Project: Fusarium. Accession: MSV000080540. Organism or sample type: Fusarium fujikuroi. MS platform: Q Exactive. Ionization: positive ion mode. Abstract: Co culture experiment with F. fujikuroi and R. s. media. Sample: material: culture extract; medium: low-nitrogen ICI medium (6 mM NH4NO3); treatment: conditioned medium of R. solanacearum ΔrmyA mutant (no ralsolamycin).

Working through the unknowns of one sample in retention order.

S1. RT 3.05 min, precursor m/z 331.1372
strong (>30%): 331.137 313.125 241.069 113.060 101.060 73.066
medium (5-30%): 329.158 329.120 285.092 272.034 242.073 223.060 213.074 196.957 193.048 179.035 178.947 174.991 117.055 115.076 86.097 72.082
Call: By mass alone: 117.055 C5H9O3+, 115.076 C6H11O2+, 113.060 C6H9O2+, 101.060 C5H9O2+, 86.097 C5H12N+, 73.066 C4H9O+. Possible markers: 86.097 (leucine or isoleucine immonium). No confident formula. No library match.

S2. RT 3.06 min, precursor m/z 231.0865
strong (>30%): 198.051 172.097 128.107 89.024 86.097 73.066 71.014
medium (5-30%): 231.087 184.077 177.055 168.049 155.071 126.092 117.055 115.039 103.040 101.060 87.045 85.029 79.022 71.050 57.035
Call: Mass differences fit 3 H2O to 177.055. By mass alone: 155.071 C8H11O3+, 126.092 C7H12NO+, 117.055 C5H9O3+, 115.039 C5H7O3+, 103.040 C4H7O3+, 101.060 C5H9O2+, 89.024 C3H5O3+, 87.045 C4H7O2+, 85.029 C4H5O2+, 73.066 C4H9O+, 71.050 C4H7O+, 71.014 C3H3O2+. No confident formula. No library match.

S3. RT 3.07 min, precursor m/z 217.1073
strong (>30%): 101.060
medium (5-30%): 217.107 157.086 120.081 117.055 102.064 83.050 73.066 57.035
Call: Mass differences fit C2H4O2 to 157.086. Ranked ion formulas (unconfirmed): C10H17O5+ 0.52. The first would be C10H16O5 as [M+H]+. If C10H17O5+: fragments: 157.086 C8H13O3+, 117.055 C5H9O3+, 101.060 C5H9O2+, 83.050 C5H7O+, 73.066 C4H9O+, 57.035 C3H5O+. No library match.

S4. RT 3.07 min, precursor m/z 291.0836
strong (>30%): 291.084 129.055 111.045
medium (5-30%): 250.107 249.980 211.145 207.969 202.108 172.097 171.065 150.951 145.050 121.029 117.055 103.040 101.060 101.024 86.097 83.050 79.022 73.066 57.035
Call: By mass alone: 129.055 C6H9O3+, 117.055 C5H9O3+, 111.045 C6H7O2+, 103.040 C4H7O3+, 101.060 C5H9O2+, 101.024 C4H5O3+, 86.097 C5H12N+, 83.050 C5H7O+. Ranked ion formulas (unconfirmed): C13H16NaO6+ 0.08. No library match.

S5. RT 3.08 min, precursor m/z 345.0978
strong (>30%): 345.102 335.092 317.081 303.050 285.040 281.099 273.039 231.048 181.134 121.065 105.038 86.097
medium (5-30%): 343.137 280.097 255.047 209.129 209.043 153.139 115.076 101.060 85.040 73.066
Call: By mass alone: 153.139 C9H17N2+, 121.065 C8H9O+, 115.076 C6H11O2+, 101.060 C5H9O2+, 86.097 C5H12N+, 85.040 C3H5N2O+, 73.066 C4H9O+. Possible markers: 86.097 (leucine or isoleucine immonium). No confident formula. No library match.

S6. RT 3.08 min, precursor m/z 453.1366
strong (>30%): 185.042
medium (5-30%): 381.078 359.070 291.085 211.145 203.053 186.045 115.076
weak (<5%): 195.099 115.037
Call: Likely formula C19H26O11 ([M+Na]+, ion C19H26NaO11+).
Annotated peaks: 115.037 = C3H8NaO3+; 115.076 = C6H11O2+; 185.042 = C6H10NaO5+; 195.099 = C9H16NaO3+; 203.053 = C6H12NaO6+; 291.085 = C13H16NaO6+

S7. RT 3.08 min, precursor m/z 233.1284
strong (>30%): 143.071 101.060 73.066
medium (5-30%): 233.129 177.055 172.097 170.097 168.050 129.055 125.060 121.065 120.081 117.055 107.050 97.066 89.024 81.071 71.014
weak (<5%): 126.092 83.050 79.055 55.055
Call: By mass alone: 170.097 C12H12N+, 125.060 C7H9O2+, 121.065 C8H9O+, 120.081 C8H10N+, 107.050 C7H7O+, 101.060 C5H9O2+, 97.066 C6H9O+, 81.071 C6H9+, 73.066 C4H9O+, 71.014 C3H3O2+. No confident formula. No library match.

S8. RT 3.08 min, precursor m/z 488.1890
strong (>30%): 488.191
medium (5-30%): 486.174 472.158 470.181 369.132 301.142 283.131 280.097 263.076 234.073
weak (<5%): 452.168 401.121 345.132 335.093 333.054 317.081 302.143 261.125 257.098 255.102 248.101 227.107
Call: Likely formula C23H31NO9 ([M+Na]+, ion C23H31NNaO9+).
Annotated peaks: 227.107 = C15H15O2+; 255.102 = C16H15O3+; 257.098 = C19H13O+; 261.125 = C17H18NaO+; 263.076 = C10H15O8+; 283.131 = C16H20NaO3+; 301.142 = C16H22NaO4+; 317.081 = C20H13O4+; 335.093 = C20H15O5+; 345.132 = C17H22NaO6+; 369.132 = C19H22NaO6+; 401.121 = C19H22NaO8+ (C4H9NO lost); 470.181 = C23H29NNaO8+ (H2O lost); 472.158 = C22H27NNaO9+ (CH4 lost); 488.191 = precursor

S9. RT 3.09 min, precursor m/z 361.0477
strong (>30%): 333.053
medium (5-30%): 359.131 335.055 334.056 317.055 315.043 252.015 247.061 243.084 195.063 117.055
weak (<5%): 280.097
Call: Mass differences fit CO to 333.053. By mass alone: 117.055 C5H9O3+. No confident formula. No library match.

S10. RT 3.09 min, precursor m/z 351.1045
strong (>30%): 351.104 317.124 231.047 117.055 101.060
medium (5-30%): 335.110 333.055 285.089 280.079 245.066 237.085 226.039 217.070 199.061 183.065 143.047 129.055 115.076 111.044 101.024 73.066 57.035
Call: Likely formula C15H20O8 ([M+Na]+, ion C15H20NaO8+). This scan alone may not settle the call.
Annotated peaks: 57.035 = C3H5O+; 73.066 = C4H9O+; 101.024 = C4H5O3+; 101.060 = C5H9O2+; 111.044 = C6H7O2+; 115.076 = C6H11O2+; 117.055 = C5H9O3+; 129.055 = C6H9O3+; 143.047 = C8H8NaO+; 199.061 = C9H11O5+; 231.047 = C7H12NaO7+; 245.066 = C10H13O7+; 351.104 = precursor

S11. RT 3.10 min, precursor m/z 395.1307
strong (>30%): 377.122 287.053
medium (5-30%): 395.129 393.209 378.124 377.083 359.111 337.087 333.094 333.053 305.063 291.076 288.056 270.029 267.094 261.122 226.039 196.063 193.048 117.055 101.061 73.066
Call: Best ion formula, uncertain: C17H24NaO9+.
Annotated peaks: 73.066 = C4H9O+; 101.061 = C5H9O2+; 117.055 = C5H9O3+; 193.048 = C8H10NaO4+; 305.063 = C13H14NaO7+ (C4H10O2 lost); 333.094 = C15H18NaO7+ (C2H6O2 lost); 377.122 = C17H22NaO8+ (H2O lost); 395.129 = precursor

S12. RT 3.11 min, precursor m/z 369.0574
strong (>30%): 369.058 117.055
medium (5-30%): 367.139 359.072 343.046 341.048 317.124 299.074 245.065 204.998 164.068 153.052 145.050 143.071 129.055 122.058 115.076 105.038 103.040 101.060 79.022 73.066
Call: Best ion formula, uncertain: C17H14NaO8+. Another ion of the same compound would help confirm this.

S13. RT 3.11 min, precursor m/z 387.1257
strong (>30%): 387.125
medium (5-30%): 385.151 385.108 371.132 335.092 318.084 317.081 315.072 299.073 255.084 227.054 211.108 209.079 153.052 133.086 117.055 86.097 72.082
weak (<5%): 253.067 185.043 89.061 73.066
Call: Mass differences fit C5H8O4 to 255.084. By mass alone: 133.086 C6H13O3+, 117.055 C5H9O3+, 89.061 C4H9O2+, 86.097 C5H12N+, 73.066 C4H9O+, 72.082 C4H10N+. Possible markers: 133.086 (polyethylene glycol unit), 89.061 (polyethylene glycol unit), 86.097 (leucine or isoleucine immonium). No confident formula. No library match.

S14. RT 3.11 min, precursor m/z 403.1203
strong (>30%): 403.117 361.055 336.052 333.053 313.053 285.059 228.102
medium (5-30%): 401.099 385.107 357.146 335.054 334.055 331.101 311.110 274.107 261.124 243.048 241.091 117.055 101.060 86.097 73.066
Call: By mass alone: 117.055 C5H9O3+, 101.060 C5H9O2+, 86.097 C5H12N+, 73.066 C4H9O+. Possible markers: 86.097 (leucine or isoleucine immonium). No confident formula. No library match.

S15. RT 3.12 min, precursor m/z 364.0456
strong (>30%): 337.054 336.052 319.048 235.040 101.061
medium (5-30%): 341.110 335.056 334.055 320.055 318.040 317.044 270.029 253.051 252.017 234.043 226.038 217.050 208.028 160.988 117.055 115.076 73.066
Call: Likely metal adduct ion.
